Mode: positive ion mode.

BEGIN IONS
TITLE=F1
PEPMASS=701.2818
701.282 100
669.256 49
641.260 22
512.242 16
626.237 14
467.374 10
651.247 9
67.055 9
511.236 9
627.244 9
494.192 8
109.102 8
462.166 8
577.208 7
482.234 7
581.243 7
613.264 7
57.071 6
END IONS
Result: C37H41N4O10+; most likely C37H40N4O10 as [M+H]+. No structure assigned. Collision energy 27.5.
Fragment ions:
- 701.282 = C37H41N4O10+ precursor
- 669.256 = C36H37N4O9+ (CH4O lost)
- 651.247 = C36H35N4O8+ (CH6O2 lost)
- 626.237 = C34H34N4O8+•
- 581.243 = C33H33N4O6+ (C4H8O4 lost)
- 512.242 = C27H34N3O7+ (C10H7NO3 lost)
- 494.192 = C23H30N2O10+•
- 482.234 = C31H32NO4+
- 462.166 = C25H24N3O6+
- 109.102 = C8H13+
- 67.055 = C5H7+
- 57.071 = C4H9+

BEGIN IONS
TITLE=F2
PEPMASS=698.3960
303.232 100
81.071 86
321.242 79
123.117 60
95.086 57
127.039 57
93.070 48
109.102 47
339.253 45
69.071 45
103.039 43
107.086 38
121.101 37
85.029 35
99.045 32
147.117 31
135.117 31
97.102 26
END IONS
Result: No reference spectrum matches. Formula: undetermined. Small ions: 147.117 C11H15+, 135.117 C10H15+, 127.039 C6H7O3+, 123.117 C9H15+, 121.101 C9H13+, 109.102 C8H13+, 107.086 C8H11+, 103.039 C4H7O3+, 99.045 C5H7O2+, 97.102 C7H13+, 95.086 C7H11+, 93.070 C7H9+, 85.029 C4H5O2+, 81.071 C6H9+. Collision energy 27.5.

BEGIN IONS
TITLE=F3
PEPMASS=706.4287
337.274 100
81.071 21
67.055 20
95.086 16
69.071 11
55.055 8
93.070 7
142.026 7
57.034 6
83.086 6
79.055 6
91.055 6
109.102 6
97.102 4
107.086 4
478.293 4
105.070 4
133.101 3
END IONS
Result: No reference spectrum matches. Formula: undetermined. Small ions: 109.102 C8H13+, 95.086 C7H11+, 93.070 C7H9+, 91.055 C7H7+, 83.086 C6H11+, 81.071 C6H9+, 79.055 C6H7+. Collision energy 27.5.

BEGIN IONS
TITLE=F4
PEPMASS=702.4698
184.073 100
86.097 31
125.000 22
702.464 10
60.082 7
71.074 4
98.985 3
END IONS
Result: Ion formula probably C37H69NO9P+. Collision energy 27.5.
Fragment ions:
- 184.073 = C5H15NO4P+
- 125.000 = C2H6O4P+
- 86.097 = C5H12N+
- 60.082 = C3H10N+

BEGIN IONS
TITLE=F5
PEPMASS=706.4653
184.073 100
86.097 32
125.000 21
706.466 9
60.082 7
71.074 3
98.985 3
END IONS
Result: Composition C36H69NO10P+; not identified further. Class: Glycerophospholipids. Collision energy 27.5.
Fragment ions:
- 706.466 = C36H69NO10P+ precursor
- 184.073 = C5H15NO4P+
- 125.000 = C2H6O4P+
- 86.097 = C5H12N+
- 60.082 = C3H10N+

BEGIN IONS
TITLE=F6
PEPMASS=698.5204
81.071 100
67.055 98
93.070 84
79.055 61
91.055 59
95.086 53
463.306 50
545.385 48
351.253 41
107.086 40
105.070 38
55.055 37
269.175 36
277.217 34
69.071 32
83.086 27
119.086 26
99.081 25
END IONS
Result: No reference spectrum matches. Formula: undetermined. Small ions: 119.086 C9H11+, 107.086 C8H11+, 105.070 C8H9+, 99.081 C6H11O+, 95.086 C7H11+, 93.070 C7H9+, 91.055 C7H7+, 83.086 C6H11+, 81.071 C6H9+, 79.055 C6H7+. Collision energy 27.5.

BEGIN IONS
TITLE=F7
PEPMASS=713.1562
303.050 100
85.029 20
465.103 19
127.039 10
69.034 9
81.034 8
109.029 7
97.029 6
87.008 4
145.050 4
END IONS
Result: C30H33O20+; most likely C30H32O20 as [M+H]+. No structure assigned. Collision energy 27.5.

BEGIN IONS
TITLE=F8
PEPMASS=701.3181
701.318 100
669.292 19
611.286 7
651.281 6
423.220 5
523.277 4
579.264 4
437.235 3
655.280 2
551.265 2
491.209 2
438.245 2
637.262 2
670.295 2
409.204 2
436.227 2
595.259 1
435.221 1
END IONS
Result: C38H45N4O9+; most likely C38H44N4O9 as [M+H]+. No structure assigned. Collision energy 27.5.

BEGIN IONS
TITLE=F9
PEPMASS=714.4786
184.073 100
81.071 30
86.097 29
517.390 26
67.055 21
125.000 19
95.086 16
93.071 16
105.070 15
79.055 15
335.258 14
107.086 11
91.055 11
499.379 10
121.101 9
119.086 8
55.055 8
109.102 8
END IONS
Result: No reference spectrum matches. Formula: undetermined. Small ions: 121.101 C9H13+, 119.086 C9H11+, 109.102 C8H13+, 107.086 C8H11+, 105.070 C8H9+, 95.086 C7H11+, 93.071 C7H9+, 91.055 C7H7+, 86.097 C5H12N+, 81.071 C6H9+, 79.055 C6H7+. Collision energy 27.5.

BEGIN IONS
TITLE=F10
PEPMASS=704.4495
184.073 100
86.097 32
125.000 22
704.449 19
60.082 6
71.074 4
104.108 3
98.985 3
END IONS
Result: A weak lead: PC 28:3;O2, C36H66NO10P, [M+H]+. Collision energy 27.5.
Fragment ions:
- 704.449 = C36H67NO10P+ precursor
- 184.073 = C5H15NO4P+
- 125.000 = C2H6O4P+
- 86.097 = C5H12N+
- 60.082 = C3H10N+

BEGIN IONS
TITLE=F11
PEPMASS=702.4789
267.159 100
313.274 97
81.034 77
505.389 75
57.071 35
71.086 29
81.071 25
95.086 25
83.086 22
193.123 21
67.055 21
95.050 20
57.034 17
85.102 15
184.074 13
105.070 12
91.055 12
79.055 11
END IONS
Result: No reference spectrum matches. Candidate ion formulas, none certain: C37H68NO11+ (score 0.61, explains 81%). Assuming C37H68NO11+: peaks explained: 505.389 C31H53O5+, 313.274 C19H37O3+, 267.159 C15H23O4+, 193.123 C12H17O2+, 105.070 C8H9+, 95.086 C7H11+, 95.050 C6H7O+, 91.055 C7H7+, 85.102 C6H13+, 83.086 C6H11+, 81.071 C6H9+, 81.034 C5H5O+, 79.055 C6H7+, 71.086 C5H11+, 67.055 C5H7+, 57.071 C4H9+, 57.034 C3H5O+. Collision energy 27.5.

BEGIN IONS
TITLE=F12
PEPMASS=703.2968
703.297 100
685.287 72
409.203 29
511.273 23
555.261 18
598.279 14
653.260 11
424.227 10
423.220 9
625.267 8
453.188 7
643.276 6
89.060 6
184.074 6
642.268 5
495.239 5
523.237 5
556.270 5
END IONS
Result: Tentatively CCC1(O)c2cc3[nH]c(c(C(=O)C(=O)OC)c4nc(cc5[nH]c(cc(n2)C1(C)O)c(C(C)=O)c5C)C(C)C4CCC(=O)OC)c(C(=O)OC)c3C or a related isomer (C37H42N4O10, [M+H]+). Collision energy 27.5.
Ranked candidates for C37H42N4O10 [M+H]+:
- CCC1(O)c2cc3[nH]c(c(C(=O)C(=O)OC)c4nc(cc5[nH]c(cc(n2)C1(C)O)c(C(C)=O)c5C)C(C)C4CCC(=O)OC)c(C(=O)OC)c3C: 15%
- CCC1c2cc3[nH]c(c(C(=O)C(=O)OC)c4nc(cc5[nH]c(cc(n2)C1C)c(C(C)=O)c5C)C(C)(O)C4(O)CCC(=O)OC)c(C(=O)OC)c3C: 10%
- other: 75%
Fragment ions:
- 703.297 = C37H43N4O10+ precursor
- 685.287 = C37H41N4O9+ (H2O lost)
- 625.267 = C35H37N4O7+ (C2H6O3 lost)
- 598.279 = C31H40N3O9+ (C6H3NO lost)
- 523.237 = C31H31N4O4+ (C6H12O6 lost)
- 511.273 = C31H35N4O3+ (C6H8O7 lost)
- 453.188 = C21H29N2O9+
- 423.220 = C27H27N4O+

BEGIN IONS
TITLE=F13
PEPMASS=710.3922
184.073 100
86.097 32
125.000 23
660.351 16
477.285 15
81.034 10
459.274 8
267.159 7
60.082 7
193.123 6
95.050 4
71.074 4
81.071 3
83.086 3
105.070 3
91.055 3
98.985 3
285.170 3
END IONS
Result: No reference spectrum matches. Formula: undetermined. Small ions: 86.097 C5H12N+, 81.034 C5H5O+. Collision energy 27.5.

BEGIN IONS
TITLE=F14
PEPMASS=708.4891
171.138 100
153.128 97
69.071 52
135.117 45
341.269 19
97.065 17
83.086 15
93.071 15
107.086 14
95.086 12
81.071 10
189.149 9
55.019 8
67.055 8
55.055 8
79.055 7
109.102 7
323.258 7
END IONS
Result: Ion formula probably C36H70NO12+. Collision energy 27.5.
Fragment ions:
- 341.269 = C20H37O4+
- 323.258 = C20H35O3+
- 189.149 = C10H21O3+
- 171.138 = C10H19O2+
- 153.128 = C10H17O+
- 135.117 = C10H15+
- 109.102 = C8H13+
- 107.086 = C8H11+
- 97.065 = C6H9O+
- 95.086 = C7H11+
- 93.071 = C7H9+
- 83.086 = C6H11+
- 81.071 = C6H9+
- 79.055 = C6H7+
- 69.071 = C5H9+
- 67.055 = C5H7+
- 55.055 = C4H7+
- 55.019 = C3H3O+

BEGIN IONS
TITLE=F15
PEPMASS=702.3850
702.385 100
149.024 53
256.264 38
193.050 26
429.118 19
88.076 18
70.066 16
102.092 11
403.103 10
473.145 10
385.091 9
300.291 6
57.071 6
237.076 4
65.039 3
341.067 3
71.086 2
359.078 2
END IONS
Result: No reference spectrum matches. Candidate ion formulas, none certain: C38H56NO11+ (score 0.54, explains 80%). Assuming C38H56NO11+: assigned ions: 473.145 C24H25O10+, 429.118 C22H21O9+, 403.103 C20H19O9+, 359.078 C18H15O8+, 341.067 C18H13O7+, 300.291 C18H38NO2+, 256.264 C16H34NO+, 237.076 C12H13O5+, 193.050 C10H9O4+, 149.024 C8H5O3+, 102.092 C5H12NO+, 88.076 C4H10NO+, 71.086 C5H11+, 70.066 C4H8N+, 65.039 C5H5+, 57.071 C4H9+. Collision energy 27.5.

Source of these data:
Species named by the depositors: Canna indica
MS platform: Q Exactive
Data set: Reference metabolome of Canna indica, several tissues, redundant spectra removed
